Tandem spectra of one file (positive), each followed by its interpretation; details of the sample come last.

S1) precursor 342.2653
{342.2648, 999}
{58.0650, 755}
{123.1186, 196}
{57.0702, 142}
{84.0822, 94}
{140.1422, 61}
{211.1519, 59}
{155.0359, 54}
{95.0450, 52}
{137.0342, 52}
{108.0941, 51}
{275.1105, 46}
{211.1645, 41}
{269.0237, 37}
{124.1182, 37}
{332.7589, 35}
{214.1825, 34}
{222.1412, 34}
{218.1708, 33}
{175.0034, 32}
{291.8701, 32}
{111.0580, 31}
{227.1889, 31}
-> Ion formula probably C19H36NO4+. RT 11.3 min.
Fragment ions: 57.0702: C4H9+; 58.0650: C3H8N+; 342.2648: C19H36NO4+ (precursor)

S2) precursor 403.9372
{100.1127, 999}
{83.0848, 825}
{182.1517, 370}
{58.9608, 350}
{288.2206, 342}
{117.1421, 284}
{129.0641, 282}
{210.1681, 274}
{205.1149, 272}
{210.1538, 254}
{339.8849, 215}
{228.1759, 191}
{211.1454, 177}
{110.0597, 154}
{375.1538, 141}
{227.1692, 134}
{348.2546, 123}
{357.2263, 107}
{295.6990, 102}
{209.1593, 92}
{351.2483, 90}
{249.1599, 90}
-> No confident match or formula. RT 11.0 min.

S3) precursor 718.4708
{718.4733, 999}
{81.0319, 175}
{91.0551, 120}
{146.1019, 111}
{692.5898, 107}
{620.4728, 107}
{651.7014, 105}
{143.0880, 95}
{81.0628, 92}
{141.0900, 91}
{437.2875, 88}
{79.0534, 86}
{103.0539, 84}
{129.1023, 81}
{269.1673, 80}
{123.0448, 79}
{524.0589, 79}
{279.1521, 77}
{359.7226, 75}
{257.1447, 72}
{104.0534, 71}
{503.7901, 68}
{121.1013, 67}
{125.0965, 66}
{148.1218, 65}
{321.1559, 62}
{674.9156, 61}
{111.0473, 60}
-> Not annotated. RT 11.3 min.

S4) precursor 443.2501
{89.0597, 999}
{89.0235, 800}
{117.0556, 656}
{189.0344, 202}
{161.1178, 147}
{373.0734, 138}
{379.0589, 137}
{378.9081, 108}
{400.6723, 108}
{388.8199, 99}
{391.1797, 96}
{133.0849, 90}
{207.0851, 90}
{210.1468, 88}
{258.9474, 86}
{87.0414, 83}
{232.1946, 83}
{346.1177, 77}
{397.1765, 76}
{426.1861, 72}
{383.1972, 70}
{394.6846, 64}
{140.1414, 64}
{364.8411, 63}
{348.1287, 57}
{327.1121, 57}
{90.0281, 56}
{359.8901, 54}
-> Unknown. RT 10.2 min.

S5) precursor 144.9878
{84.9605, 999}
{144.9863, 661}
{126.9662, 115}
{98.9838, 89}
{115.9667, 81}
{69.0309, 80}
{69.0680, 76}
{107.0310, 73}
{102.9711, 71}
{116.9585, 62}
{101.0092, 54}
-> Reads as inorganic or metal-containing ion. RT 10.8 min.

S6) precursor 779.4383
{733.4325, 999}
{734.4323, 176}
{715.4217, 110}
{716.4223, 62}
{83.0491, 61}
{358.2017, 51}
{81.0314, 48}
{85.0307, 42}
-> Mass differences fit CH2O2 to 733.4325, CH2O2 + H2O to 715.4217. RT 11.2 min.

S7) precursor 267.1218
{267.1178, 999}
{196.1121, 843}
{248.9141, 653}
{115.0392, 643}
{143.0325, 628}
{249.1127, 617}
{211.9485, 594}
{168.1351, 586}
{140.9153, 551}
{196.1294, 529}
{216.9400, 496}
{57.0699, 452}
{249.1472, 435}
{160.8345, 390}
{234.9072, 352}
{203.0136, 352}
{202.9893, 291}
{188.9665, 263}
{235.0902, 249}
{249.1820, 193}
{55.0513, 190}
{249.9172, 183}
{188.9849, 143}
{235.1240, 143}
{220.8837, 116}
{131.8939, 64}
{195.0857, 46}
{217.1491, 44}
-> Unknown. RT 10.8 min.

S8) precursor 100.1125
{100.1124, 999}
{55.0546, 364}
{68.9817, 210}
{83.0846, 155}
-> Ion formula C6H14N+; adduct and structure open. This scan alone may not settle the call. RT 11.1 min.

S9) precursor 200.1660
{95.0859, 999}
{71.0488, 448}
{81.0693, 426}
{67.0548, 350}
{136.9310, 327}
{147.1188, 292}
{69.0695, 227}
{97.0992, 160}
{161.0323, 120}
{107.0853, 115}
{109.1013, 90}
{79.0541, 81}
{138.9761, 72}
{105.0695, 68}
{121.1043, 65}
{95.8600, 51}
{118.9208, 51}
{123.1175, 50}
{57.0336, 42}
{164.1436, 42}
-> Ion formula probably C11H22NO2+. RT 11.4 min.
Fragment ions: 57.0336: C3H5O+ (loss of C8H17NO); 67.0548: C5H7+ (loss of C6H15NO2); 69.0695: C5H9+ (loss of C6H13NO2); 71.0488: C4H7O+ (loss of C7H15NO); 79.0541: C6H7+ (loss of C5H15NO2); 81.0693: C6H9+ (loss of C5H13NO2); 95.0859: C7H11+ (loss of C4H11NO2); 105.0695: C8H9+ (loss of C3H13NO2); 107.0853: C8H11+ (loss of C3H11NO2); 109.1013: C8H13+ (loss of C3H9NO2); 123.1175: C9H15+ (loss of C2H7NO2); 164.1436: C11H18N+ (loss of 2 H2O)

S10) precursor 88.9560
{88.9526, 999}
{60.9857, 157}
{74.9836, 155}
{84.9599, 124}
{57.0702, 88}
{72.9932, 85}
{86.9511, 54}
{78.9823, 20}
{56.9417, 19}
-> Reads as inorganic or metal-containing ion. RT 10.1 min.

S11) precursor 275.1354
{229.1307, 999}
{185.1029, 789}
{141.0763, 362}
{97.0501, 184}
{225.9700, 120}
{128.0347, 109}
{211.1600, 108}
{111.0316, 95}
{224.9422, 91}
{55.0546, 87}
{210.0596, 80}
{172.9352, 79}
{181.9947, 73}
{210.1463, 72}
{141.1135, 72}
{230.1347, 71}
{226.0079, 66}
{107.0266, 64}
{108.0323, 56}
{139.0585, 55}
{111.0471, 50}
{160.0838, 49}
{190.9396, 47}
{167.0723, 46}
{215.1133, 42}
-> Unassigned. RT 10.5 min.

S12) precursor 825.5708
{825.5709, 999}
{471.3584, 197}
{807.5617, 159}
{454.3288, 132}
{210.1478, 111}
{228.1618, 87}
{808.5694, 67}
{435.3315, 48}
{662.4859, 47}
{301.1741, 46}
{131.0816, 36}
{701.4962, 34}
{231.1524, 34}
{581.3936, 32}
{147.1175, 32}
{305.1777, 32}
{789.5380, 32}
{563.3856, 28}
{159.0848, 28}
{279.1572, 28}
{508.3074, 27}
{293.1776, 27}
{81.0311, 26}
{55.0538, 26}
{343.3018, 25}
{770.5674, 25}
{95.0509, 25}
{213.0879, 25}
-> Mass differences fit H2O to 807.5617. RT 11.4 min.

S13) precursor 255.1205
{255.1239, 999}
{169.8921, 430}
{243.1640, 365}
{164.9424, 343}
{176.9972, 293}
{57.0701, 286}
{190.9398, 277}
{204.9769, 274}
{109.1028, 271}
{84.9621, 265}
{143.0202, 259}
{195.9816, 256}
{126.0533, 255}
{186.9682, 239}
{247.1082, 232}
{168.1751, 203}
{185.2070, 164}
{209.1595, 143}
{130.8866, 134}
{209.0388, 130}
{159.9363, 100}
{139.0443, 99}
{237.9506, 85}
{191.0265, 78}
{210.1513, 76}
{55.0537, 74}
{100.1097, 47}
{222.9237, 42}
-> No annotation. RT 10.3 min.

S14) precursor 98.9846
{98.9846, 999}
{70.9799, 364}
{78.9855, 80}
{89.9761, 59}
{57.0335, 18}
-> Reads as inorganic or metal-containing ion. This scan alone may not settle the call. RT 10.6 min.

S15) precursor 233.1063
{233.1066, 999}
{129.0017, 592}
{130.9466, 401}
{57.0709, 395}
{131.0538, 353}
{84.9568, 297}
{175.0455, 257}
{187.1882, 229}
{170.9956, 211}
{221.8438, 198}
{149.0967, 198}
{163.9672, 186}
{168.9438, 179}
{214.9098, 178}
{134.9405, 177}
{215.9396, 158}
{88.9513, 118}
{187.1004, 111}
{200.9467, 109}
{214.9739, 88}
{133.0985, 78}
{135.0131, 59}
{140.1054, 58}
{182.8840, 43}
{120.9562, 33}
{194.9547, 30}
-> Mass differences fit CH2O2 to 187.1004. RT 10.9 min.

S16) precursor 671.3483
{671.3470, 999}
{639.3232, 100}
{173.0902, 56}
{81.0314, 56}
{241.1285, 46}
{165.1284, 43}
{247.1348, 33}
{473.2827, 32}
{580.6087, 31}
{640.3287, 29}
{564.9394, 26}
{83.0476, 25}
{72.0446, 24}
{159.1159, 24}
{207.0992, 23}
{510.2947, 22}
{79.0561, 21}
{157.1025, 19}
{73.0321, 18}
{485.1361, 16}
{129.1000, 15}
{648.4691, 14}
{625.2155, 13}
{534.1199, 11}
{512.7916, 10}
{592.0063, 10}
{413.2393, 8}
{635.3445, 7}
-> Mass differences fit CH4O to 639.3232. Ranked ion formulas (unconfirmed): C41H48N2NaO5+ (79% of fragment height). RT 10.1 min.

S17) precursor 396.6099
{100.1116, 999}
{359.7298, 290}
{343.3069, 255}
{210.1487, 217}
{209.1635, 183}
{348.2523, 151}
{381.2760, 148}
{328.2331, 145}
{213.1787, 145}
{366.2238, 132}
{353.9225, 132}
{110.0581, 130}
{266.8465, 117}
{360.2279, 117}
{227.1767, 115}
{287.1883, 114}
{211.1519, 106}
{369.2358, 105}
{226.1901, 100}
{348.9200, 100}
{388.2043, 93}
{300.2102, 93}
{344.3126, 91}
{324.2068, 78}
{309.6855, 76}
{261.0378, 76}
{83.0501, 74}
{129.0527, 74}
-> Unknown. RT 11.0 min.

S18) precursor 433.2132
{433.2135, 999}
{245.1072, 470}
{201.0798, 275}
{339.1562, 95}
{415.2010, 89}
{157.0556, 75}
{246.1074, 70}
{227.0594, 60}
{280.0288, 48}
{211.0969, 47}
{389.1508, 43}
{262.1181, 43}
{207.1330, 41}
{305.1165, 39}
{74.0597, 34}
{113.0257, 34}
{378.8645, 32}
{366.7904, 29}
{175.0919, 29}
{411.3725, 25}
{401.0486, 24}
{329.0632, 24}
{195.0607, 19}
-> Mass differences fit H2O to 415.2010. Ranked ion formulas (unconfirmed): C18H33N4O6S+ (75% of fragment height). RT 10.6 min.

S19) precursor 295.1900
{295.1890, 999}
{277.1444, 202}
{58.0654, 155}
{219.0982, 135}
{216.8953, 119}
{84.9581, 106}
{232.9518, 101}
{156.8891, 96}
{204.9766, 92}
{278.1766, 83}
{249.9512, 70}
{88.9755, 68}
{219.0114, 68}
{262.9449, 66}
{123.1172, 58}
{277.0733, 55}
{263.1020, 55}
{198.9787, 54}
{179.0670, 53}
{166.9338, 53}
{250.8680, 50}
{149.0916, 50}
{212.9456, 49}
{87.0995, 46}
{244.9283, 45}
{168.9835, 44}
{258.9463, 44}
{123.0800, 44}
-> Unknown. RT 10.9 min.

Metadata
Species: Mus musculus
MS platform: 6545 Q-TOF LC/MS
Study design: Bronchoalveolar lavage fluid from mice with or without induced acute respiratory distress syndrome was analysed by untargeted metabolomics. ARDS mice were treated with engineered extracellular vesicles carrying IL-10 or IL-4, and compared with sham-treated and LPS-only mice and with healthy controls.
Treatment: sham
Material: bronchoalveolar lavage fluid
Health: ARDS (acute respiratory distress syndrome)
Latitude and longitude as deposited: 40.00 N, 83.02 W
Extract: chloroform-methanol-water (1:3:1)
Study: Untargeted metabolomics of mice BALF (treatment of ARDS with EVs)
